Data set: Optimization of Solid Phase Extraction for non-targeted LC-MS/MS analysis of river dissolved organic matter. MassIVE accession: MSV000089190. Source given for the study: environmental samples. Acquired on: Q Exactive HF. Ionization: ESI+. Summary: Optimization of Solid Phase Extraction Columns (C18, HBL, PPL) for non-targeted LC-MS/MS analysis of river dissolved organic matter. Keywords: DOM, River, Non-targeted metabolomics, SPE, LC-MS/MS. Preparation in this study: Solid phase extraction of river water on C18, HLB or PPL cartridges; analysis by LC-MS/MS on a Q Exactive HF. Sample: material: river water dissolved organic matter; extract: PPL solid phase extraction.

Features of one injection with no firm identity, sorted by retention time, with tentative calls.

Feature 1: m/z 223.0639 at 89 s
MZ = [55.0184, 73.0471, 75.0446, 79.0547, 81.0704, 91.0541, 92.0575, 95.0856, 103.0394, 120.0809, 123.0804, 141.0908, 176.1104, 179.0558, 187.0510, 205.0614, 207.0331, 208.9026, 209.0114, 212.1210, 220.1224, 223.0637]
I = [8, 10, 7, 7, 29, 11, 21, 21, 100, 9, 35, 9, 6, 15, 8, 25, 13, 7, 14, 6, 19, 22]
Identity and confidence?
Fragments with one fitting formula: 141.0908 C8H13O2+, 120.0809 C8H10N+, 103.0394 C4H7O3+, 95.0856 C7H11+, 91.0541 C7H7+, 81.0704 C6H9+, 79.0547 C6H7+, 75.0446 C3H7O2+. No confident formula. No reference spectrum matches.

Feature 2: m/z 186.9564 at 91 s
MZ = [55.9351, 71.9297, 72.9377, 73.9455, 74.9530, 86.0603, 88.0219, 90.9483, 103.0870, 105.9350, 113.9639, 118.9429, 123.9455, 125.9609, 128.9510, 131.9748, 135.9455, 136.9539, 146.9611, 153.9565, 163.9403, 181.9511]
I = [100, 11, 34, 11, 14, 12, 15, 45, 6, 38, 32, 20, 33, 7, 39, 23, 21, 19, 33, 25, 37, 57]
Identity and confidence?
Likely inorganic or metal-containing ion. (p = 0.80)

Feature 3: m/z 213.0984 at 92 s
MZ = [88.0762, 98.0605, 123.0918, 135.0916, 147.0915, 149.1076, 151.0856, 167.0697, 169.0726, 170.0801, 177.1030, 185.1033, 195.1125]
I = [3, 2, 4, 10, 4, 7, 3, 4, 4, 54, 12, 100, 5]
assignment = ["", "", "", "", "", "", "", "", "", "C6H10N4O2+•", "", "C7H13N4O2+ loss of CO", ""]
What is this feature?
Tentatively CN(C=O)c1c(N)n(C)c(=O)n(C)c1=O (C8H12N4O3, [M+H]+). Likely class: Diazines. (p = 0.70).
Candidates for C8H12N4O3 [M+H]+, with the chance of each: CN(C=O)c1c(N)n(C)c(=O)n(C)c1=O: 70%; other: 30%

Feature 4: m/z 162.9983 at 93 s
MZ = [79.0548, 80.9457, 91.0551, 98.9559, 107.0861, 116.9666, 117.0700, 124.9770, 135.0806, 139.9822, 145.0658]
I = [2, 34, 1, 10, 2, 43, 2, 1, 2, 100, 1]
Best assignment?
Likely inorganic or metal-containing ion. (p = 0.80)

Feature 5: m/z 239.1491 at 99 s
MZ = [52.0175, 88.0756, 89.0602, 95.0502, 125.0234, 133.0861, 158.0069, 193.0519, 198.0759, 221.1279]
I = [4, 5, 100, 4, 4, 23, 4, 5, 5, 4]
assignment = ["", "", "C4H9O2+ loss of C6H14O4", "C6H7O+ loss of C4H16O5", "", "C6H13O3+ loss of C4H10O3", "", "", "", ""]
What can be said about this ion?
Tentatively pentaethylene glycol, OCCOCCOCCOCCOCCO (C10H22O6, [M+H]+). (p = 0.57).
Candidates for C10H22O6 [M+H]+, with the chance of each: pentaethylene glycol, OCCOCCOCCOCCOCCO: 57%; other: 43%

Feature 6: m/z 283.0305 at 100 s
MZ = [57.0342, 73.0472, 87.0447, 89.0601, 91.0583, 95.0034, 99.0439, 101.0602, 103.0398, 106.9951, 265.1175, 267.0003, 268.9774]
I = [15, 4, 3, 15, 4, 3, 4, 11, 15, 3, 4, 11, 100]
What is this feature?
Likely inorganic or metal-containing ion. A better scan would help confirm this. (p = 0.78)

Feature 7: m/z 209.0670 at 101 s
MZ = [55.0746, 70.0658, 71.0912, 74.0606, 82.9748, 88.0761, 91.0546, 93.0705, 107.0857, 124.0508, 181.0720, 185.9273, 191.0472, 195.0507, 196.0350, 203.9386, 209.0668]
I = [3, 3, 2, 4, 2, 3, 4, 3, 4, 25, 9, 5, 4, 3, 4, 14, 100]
assignment = ["", "", "", "", "", "", "", "", "", "C5H6N3O+ loss of C3H3NO2", "C7H9N4O2+ loss of CO", "", "", "C7H7N4O3+ loss of CH2", "", "", "C8H9N4O3+ (precursor)"]
What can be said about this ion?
Ion formula probably C8H9N4O3+. (p = 0.51)

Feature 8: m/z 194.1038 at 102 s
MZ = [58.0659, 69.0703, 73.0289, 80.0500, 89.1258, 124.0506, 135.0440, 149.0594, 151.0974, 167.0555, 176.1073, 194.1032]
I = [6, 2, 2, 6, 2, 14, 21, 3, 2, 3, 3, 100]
assignment = ["C3H8N+ loss of C5H4N4O", "C5H9+ loss of C3H3N5O", "", "C5H6N+ loss of C3H6N4O", "", "C5H6N3O+ loss of C3H6N2", "", "C7H7N3O+•", "C7H11N4+ loss of HNCO", "", "", "C8H12N5O+ (precursor)"]
Annotation?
Ion formula probably C8H12N5O+. (p = 0.51)

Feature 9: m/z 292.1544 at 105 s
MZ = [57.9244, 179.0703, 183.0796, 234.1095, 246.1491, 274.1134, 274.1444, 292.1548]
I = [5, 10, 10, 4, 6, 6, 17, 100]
assignment = ["", "C10H11O3+ loss of C6H11NO", "", "", "C15H20NO2+ loss of CH2O2", "", "C16H20NO3+ loss of H2O", "C16H22NO4+ (precursor)"]
Identity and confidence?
C16H22NO4+; most likely C16H21NO4 as [M+H]+. No structure assigned. (p = 0.80).
Candidates for C16H21NO4 [M+H]+, with the chance of each: COC(=O)C12CCN(C)C(C1)C(O)c1ccc(OC)cc12: 20%; other: 80%

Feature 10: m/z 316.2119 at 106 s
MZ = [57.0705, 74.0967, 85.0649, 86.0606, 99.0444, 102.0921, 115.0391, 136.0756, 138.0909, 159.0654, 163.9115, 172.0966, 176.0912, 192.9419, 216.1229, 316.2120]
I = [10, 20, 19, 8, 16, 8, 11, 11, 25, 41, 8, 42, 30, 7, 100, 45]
assignment = ["C4H9+", "C4H12N+", "C5H9O+", "C4H8NO+", "C5H7O2+", "C5H12NO+", "C5H7O3+", "C8H10NO+ loss of C8H20O4", "C8H12NO+ loss of C8H18O4", "C7H11O4+ loss of C9H19NO", "", "C8H14NO3+ loss of C8H16O2", "C7H14NO4+ loss of C9H16O", "", "C10H18NO4+ loss of C6H12O", "C16H30NO5+ (precursor)"]
Which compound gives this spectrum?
Tentatively COC(=O)CCC(=O)OCCN1C(C)(C)CC(O)CC1(C)C (C16H29NO5, [M+H]+). (p = 0.60).
Candidates for C16H29NO5 [M+H]+, with the chance of each: COC(=O)CCC(=O)OCCN1C(C)(C)CC(O)CC1(C)C: 60%; C=C(CC(=O)OC)OOCCN1C(C)(C)CC(O)CC1(C)C: 6%; COC(=O)CCC(=O)OCCN1C(C)(C)CCC(O)C1(C)C: 3%; other: 31%

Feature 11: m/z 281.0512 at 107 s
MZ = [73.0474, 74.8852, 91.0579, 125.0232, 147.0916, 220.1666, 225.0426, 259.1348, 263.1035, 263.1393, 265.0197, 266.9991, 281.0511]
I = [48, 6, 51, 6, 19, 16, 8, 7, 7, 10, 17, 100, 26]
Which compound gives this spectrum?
Likely siloxane background ion. (p = 0.95)

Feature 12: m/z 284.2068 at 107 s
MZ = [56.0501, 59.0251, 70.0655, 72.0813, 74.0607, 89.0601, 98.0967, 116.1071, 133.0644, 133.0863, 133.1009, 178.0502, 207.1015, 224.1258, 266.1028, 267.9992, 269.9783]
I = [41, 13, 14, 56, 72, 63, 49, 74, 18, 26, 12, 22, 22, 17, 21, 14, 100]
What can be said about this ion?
Fragments with one fitting formula: 72.0813 C4H10N+, 70.0655 C4H8N+. No confident formula. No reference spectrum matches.

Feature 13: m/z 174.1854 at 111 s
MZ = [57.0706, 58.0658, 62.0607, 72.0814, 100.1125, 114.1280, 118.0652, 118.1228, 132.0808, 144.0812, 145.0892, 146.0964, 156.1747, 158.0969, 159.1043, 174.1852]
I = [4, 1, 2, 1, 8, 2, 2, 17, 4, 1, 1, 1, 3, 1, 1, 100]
assignment = ["C4H9+ (piece *CCCC)", "C3H8N+ loss of C7H16O", "C2H8NO+ loss of C8H16", "C4H10N+ loss of C6H14O", "C6H14N+ loss of C4H10O", "C7H16N+ loss of C3H8O", "", "C6H16NO+ (piece *N(CCO)CCCC)", "", "", "", "", "C10H22N+ loss of H2O", "", "", "C10H24NO+ (precursor)"]
What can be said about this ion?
[M+H]+ of C10H23NO, probably 2-(dibutylamino)ethanol, CCCCN(CCO)CCCC. Likely class: Organonitrogen compounds. (p = 0.81).
Candidates for C10H23NO [M+H]+, with the chance of each: 2-(dibutylamino)ethanol, CCCCN(CCO)CCCC: 81%; other: 19%

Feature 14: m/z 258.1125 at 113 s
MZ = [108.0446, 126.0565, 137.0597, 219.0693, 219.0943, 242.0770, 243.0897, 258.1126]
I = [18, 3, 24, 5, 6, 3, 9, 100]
assignment = ["C6H6NO+ loss of C9H10O2", "", "C8H9O2+ loss of C7H7NO", "", "", "", "C14H13NO3+•", "C15H16NO3+ (precursor)"]
Identity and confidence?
C15H16NO3+; most likely C15H15NO3 as [M+H]+. No structure assigned. (p = 0.86)

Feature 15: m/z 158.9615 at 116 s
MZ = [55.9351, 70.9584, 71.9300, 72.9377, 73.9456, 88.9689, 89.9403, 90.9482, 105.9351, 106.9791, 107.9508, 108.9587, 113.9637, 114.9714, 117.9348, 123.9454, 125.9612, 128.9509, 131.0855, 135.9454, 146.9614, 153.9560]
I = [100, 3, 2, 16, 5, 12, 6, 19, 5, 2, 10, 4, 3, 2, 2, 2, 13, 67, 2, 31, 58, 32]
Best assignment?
Likely inorganic or metal-containing ion. (p = 0.80)
